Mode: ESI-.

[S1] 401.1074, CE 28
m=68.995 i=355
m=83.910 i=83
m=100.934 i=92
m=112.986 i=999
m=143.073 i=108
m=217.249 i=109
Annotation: Ion formula probably C15H20F3O9-. This ion alone may not settle the call. Estimated probability 0.67. The spectrum may be mixed. Elutes at 759 s.
Annotated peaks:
112.986 C2F3O2-

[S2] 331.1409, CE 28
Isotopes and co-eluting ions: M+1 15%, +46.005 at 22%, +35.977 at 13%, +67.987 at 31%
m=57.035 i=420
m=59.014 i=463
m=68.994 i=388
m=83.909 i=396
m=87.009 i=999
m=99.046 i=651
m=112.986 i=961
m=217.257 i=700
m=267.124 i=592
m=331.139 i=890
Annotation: Ion formula probably C15H23O8-. This ion alone may not settle the call. Estimated probability 0.67. Elutes at 764 s.
Annotated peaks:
57.035 C3H5O-
59.014 C2H3O2-
87.009 C3H3O3-
99.046 C5H7O2-
267.124 C14H19O5-
331.139 C15H23O8- (precursor)

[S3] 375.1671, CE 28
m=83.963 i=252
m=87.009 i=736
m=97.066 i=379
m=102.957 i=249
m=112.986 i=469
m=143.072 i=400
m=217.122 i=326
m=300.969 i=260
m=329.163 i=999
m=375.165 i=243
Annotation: Ion formula probably C17H27O9-. This scan alone may not settle the call. The spectrum may be mixed. Elutes at 753 s.

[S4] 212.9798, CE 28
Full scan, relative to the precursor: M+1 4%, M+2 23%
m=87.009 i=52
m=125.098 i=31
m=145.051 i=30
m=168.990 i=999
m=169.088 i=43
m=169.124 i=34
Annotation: Tentatively PFBA, O=C(O)C(F)(F)C(F)(F)C(F)(F)F (C4HF7O2, [M-H]-). Class: Alkyl halides. Estimated probability 0.57. Elutes at 751 s.
Ranked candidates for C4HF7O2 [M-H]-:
PFBA, O=C(O)C(F)(F)C(F)(F)C(F)(F)F, p=57%
other, p=43%
Annotated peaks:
168.990 C3F7-

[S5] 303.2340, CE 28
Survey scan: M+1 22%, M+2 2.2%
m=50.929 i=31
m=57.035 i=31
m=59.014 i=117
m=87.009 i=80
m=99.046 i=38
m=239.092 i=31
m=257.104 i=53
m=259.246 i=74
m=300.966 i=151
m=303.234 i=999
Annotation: Ion formula probably C20H31O2-. This scan alone may not settle the call. Elutes at 764 s.

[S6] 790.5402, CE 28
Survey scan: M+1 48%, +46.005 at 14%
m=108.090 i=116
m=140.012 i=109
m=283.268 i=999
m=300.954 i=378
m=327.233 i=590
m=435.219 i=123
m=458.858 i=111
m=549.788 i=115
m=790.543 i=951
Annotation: Composition C45H77NO8P-; not identified further. Elutes at 757 s.

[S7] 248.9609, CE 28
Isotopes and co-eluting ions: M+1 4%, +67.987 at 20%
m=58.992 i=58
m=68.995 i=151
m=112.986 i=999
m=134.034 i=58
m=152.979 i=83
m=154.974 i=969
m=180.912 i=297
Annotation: Reads as inorganic or metal-containing ion. Estimated probability 0.80. Elutes at 759 s.

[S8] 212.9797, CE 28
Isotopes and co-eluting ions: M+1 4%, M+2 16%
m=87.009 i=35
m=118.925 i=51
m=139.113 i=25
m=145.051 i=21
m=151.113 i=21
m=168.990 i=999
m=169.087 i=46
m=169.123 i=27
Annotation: Tentatively PFBA, O=C(O)C(F)(F)C(F)(F)C(F)(F)F (C4HF7O2, [M-H]-). Class: Alkyl halides. Estimated probability 0.57. Elutes at 759 s.
Ranked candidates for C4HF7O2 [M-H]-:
PFBA, O=C(O)C(F)(F)C(F)(F)C(F)(F)F, p=57%
other, p=43%
Annotated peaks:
168.990 C3F7-

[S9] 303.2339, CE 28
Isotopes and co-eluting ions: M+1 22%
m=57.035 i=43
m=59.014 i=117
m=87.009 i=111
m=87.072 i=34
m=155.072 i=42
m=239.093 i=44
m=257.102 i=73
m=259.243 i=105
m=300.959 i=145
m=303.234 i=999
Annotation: Composition C20H31O2-; not identified further. This scan alone may not settle the call. Elutes at 756 s.

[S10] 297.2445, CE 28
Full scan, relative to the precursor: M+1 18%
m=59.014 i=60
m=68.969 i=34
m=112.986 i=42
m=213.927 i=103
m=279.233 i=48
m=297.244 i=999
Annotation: Ion formula probably C18H33O3-. Elutes at 760 s.

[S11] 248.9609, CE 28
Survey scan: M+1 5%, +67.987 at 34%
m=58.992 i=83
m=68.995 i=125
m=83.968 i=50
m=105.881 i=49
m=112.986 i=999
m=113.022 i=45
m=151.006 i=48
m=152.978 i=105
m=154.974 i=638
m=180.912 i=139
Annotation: Reads as inorganic or metal-containing ion. Estimated probability 0.80. Elutes at 751 s.

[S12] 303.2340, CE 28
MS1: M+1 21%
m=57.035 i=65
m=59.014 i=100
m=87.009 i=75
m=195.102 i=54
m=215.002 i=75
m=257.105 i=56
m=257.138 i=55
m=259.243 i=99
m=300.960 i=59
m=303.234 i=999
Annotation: Composition C20H31O2-; not identified further. This scan alone may not settle the call. Elutes at 748 s.

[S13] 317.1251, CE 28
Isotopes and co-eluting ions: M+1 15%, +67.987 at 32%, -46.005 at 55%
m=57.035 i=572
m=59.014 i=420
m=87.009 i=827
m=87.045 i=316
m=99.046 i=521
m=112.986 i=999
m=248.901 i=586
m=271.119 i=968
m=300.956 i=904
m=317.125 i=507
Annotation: Composition C14H21O8-; not identified further. This ion alone may not settle the call. Estimated probability 0.94. Elutes at 764 s.
Annotated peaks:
57.035 C3H5O-
59.014 C2H3O2-
87.009 C3H3O3-
87.045 C4H7O2-
99.046 C5H7O2-
271.119 C13H19O6-
317.125 C14H21O8- (precursor)

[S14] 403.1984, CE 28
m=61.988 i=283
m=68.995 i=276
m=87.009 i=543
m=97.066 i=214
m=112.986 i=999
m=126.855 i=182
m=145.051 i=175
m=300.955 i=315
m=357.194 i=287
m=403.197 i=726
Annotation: Low-mass fragments fit 97.066 C6H9O-, 87.009 C3H3O3-. No formula scored well. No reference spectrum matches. The spectrum may be mixed. Elutes at 748 s.

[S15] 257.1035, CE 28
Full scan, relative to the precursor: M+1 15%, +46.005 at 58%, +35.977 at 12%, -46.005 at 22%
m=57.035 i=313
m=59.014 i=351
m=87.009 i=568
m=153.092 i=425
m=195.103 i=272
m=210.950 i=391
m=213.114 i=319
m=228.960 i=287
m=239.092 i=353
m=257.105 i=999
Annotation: Precursor loses H2O to 239.092, CO2 to 213.114. Low-mass fragments fit 87.009 C3H3O3-, 59.014 C2H3O2-, 57.035 C3H5O-. No formula scored well. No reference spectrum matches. Elutes at 750 s.

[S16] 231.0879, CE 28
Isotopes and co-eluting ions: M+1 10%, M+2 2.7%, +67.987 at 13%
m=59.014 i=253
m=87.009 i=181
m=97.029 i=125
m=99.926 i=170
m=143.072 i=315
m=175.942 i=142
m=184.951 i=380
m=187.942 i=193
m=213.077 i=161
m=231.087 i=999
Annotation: Composition C10H15O6-; not identified further. Estimated probability 1.00. Elutes at 762 s.
Annotated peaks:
59.014 C2H3O2-
87.009 C3H3O3-
97.029 C5H5O2-
143.072 C7H11O3-
213.077 C10H13O5-
231.087 C10H15O6- (precursor)

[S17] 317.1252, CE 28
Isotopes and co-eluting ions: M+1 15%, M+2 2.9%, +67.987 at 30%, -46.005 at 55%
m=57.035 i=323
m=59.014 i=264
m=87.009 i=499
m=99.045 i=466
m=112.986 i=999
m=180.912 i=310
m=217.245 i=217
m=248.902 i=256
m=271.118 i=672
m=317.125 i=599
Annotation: Composition C14H21O8-; not identified further. This ion alone may not settle the call. Estimated probability 0.92. Elutes at 756 s.
Annotated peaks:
57.035 C3H5O-
59.014 C2H3O2-
87.009 C3H3O3-
99.045 C5H7O2-
271.118 C13H19O6-
317.125 C14H21O8- (precursor)

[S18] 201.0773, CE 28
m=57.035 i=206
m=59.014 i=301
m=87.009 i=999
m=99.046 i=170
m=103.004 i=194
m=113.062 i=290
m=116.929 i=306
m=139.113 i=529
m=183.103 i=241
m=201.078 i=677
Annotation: Ion formula probably C9H13O5-. This scan alone may not settle the call. Estimated probability 0.83. The spectrum may be mixed. Elutes at 762 s.
Annotated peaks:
57.035 C3H5O-
59.014 C2H3O2-
87.009 C3H3O3-
99.046 C5H7O2-
103.004 C3H3O4-
113.062 C6H9O2-
201.078 C9H13O5- (precursor)

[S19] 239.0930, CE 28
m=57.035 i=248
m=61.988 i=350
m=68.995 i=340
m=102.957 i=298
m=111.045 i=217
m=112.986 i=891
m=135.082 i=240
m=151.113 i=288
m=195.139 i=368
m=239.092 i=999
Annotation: Composition C12H15O5-; not identified further. This scan alone may not settle the call. The spectrum may be mixed. Elutes at 750 s.

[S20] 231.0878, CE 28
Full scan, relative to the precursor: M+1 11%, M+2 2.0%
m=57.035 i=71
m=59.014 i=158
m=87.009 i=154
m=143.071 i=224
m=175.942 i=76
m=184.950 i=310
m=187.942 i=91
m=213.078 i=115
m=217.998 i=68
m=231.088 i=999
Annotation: Composition C10H15O6-; not identified further. Estimated probability 1.00. Elutes at 754 s.
Annotated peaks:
57.035 C3H5O-
59.014 C2H3O2-
87.009 C3H3O3-
143.071 C7H11O3-
213.078 C10H13O5-
231.088 C10H15O6- (precursor)

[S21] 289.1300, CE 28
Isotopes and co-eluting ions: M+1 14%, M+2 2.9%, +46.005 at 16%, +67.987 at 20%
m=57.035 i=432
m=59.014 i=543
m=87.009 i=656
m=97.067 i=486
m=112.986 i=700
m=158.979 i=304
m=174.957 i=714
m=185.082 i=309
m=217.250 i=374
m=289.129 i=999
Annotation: Probably not a sample metabolite as such: magnesium adduct ion, MgC12H24NO3Cl-. Estimated probability 0.54. Elutes at 755 s.

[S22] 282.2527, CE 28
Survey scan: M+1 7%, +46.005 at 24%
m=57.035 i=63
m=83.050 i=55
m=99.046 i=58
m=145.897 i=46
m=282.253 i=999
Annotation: Tentatively the lipid FA 18:1 (C18H34O2, [M-H]-). The selected precursor is its M+1 isotope peak. Estimated probability 0.57. Elutes at 749 s.

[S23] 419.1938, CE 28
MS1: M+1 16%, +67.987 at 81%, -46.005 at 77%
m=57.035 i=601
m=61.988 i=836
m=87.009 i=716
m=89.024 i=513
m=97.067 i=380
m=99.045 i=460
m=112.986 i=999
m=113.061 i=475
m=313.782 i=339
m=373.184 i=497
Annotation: Probably not a sample metabolite as such: magnesium adduct ion, MgC18H34NO6Cl-. Estimated probability 0.55. Elutes at 747 s.

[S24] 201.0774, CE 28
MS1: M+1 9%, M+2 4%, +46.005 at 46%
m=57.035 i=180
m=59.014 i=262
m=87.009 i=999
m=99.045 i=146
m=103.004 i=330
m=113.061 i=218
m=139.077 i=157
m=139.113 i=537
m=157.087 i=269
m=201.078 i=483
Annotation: Likely formula C9H14O5 ([M-H]-, ion C9H13O5-). Estimated probability 0.72. Elutes at 754 s.
Annotated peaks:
57.035 C3H5O-
59.014 C2H3O2-
87.009 C3H3O3-
99.045 C5H7O2-
103.004 C3H3O4-
113.061 C6H9O2-
139.077 C8H11O2-
157.087 C8H13O3-
201.078 C9H13O5- (precursor)

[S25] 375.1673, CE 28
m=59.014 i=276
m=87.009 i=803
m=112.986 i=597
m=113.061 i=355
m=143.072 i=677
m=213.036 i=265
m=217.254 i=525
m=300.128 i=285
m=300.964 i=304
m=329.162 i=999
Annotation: Ion formula probably C17H27O9-. This scan alone may not settle the call. Estimated probability 0.72. The spectrum may be mixed. Elutes at 761 s.
Annotated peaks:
59.014 C2H3O2-
87.009 C3H3O3-
113.061 C6H9O2-
143.072 C7H11O3-
329.162 C16H25O7-

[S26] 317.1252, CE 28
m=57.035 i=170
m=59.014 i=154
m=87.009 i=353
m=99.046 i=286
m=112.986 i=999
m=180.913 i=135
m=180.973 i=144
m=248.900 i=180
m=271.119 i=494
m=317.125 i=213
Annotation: Composition C14H21O8-; not identified further. This ion alone may not settle the call. Estimated probability 0.94. The spectrum may be mixed. Elutes at 748 s.
Annotated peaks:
57.035 C3H5O-
59.014 C2H3O2-
87.009 C3H3O3-
99.046 C5H7O2-
271.119 C13H19O6-
317.125 C14H21O8- (precursor)

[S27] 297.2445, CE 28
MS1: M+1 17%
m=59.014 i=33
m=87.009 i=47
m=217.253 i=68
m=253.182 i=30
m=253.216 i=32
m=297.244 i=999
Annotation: Ion formula probably C18H33O3-. Estimated probability 0.64. Elutes at 752 s.
Annotated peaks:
59.014 C2H3O2-
87.009 C3H3O3-
253.182 C15H25O3-
297.244 C18H33O3- (precursor)

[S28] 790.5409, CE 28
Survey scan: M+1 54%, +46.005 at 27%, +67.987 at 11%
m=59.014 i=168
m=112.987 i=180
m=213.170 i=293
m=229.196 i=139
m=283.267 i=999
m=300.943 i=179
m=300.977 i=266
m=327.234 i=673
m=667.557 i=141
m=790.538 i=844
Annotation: Composition C45H77NO8P-; not identified further. Elutes at 750 s.

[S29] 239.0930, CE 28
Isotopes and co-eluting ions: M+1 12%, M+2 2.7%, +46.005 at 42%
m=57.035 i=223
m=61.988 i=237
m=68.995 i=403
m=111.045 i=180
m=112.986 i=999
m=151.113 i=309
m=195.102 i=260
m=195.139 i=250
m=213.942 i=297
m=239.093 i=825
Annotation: Composition C12H15O5-; not identified further. This ion alone may not settle the call. Much of the strong signal is not assigned to this ion. Elutes at 759 s.

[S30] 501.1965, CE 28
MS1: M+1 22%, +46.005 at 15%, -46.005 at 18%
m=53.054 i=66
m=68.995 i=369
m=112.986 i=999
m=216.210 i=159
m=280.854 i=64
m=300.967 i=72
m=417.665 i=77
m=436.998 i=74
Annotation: Ion formula probably C21H32F3O10-. This ion alone may not settle the call. Estimated probability 0.72. Elutes at 750 s.
Annotated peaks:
68.995 CF3-
112.986 C2F3O2-

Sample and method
Species: Mus musculus
Acquired on: Thermo Q Exactive HF hybrid Orbitrap
This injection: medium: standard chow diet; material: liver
Study: Untargeted lipidomics of WT and Cyp2c44(-/-) mice liver.
